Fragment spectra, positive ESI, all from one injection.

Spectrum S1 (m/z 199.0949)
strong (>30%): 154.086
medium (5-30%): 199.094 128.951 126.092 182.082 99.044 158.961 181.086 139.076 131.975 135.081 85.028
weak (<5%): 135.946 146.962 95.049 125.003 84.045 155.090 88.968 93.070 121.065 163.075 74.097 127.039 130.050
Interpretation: Low-mass fragments fit 154.086 C8H12NO2+, 139.076 C8H11O2+, 135.081 C9H11O+, 126.092 C7H12NO+, 99.044 C5H7O2+, 85.028 C4H5O2+. Formula: undetermined. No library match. Observed at 40 s.

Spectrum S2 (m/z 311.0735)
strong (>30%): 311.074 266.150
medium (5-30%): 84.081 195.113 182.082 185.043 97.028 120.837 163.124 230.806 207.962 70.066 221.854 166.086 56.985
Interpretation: Low-mass fragments fit 97.028 C5H5O2+, 84.081 C5H10N+, 70.066 C4H8N+. Often a marker: 84.081 (lysine or pipecolate immonium), 70.066 (proline immonium); isomers are possible. Formula: undetermined. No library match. Observed at 41 s.

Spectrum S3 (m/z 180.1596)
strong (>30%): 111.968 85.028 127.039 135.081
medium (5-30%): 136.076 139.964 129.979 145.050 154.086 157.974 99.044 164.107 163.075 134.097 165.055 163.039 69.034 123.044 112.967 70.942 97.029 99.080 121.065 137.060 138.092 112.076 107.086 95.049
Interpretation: Likely inorganic or metal-containing ion. A better scan would help confirm this. Observed at 39 s.

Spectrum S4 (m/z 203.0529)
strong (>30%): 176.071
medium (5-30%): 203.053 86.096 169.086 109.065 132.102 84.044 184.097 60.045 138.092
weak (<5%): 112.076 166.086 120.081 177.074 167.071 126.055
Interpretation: Best ion formula, uncertain: C6H12NaO6+. Another ion of the same compound would help confirm this. Much of the strong signal is not assigned to this ion. Observed at 40 s.

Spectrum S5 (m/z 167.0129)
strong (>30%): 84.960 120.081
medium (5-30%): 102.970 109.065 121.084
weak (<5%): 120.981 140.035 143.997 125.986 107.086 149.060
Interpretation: Probably not a sample metabolite as such: calcium adduct ion, CaC5H7N2O2+. Observed at 40 s.

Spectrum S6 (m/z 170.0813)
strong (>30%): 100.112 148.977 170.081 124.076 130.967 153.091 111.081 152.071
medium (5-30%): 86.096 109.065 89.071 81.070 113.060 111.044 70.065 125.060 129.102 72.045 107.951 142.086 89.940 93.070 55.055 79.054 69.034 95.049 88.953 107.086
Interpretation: The ion is C8H12NO3+. A better scan would help confirm this. Observed at 38 s.
Assigned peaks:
- m/z 55.055 C4H7+
- m/z 69.034 C4H5O+
- m/z 70.065 C4H8N+
- m/z 72.045 C3H6NO+ (loss of C5H6O2)
- m/z 79.054 C6H7+ (loss of C2H5NO3)
- m/z 81.070 C6H9+ (loss of C2H3NO3)
- m/z 86.096 C5H12N+ (loss of C3O3)
- m/z 93.070 C7H9+ (loss of CH3NO3)
- m/z 95.049 C6H7O+ (loss of C2H5NO2)
- m/z 109.065 C7H9O+ (loss of CH3NO2)
- m/z 111.044 C6H7O2+ (loss of C2H5NO)
- m/z 111.081 C7H11O+ (loss of CHNO2)
- m/z 113.060 C6H9O2+ (loss of C2H3NO)
- m/z 124.076 C7H10NO+ (loss of CH2O2)
- m/z 125.060 C7H9O2+ (loss of CH3NO)
- m/z 142.086 C7H12NO2+ (loss of CO)
- m/z 152.071 C8H10NO2+ (loss of H2O)
- m/z 170.081 precursor

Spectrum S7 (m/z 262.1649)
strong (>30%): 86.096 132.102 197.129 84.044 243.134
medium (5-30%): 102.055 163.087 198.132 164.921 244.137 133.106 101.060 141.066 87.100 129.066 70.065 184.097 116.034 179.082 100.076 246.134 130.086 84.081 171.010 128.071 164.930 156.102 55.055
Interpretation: Best ion formula, uncertain: C12H24NO5+. A better scan would help confirm this. Observed at 39 s.
Assigned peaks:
- m/z 55.055 C4H7+
- m/z 70.065 C4H8N+
- m/z 84.044 C4H6NO+
- m/z 84.081 C5H10N+
- m/z 86.096 C5H12N+
- m/z 100.076 C5H10NO+
- m/z 101.060 C5H9O2+
- m/z 102.055 C4H8NO2+
- m/z 116.034 C4H6NO3+
- m/z 128.071 C6H10NO2+
- m/z 130.086 C6H12NO2+
- m/z 132.102 C6H14NO2+
- m/z 156.102 C8H14NO2+
- m/z 184.097 C9H14NO3+ (loss of C3H10O2)
- m/z 246.134 C11H20NO5+ (loss of CH4)

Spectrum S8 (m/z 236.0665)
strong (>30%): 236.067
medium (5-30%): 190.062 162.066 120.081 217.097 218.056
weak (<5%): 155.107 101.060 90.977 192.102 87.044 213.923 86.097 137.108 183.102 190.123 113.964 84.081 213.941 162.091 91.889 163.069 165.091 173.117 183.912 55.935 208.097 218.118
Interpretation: Best ion formula, uncertain: C10H10N3O4+. Observed at 40 s.
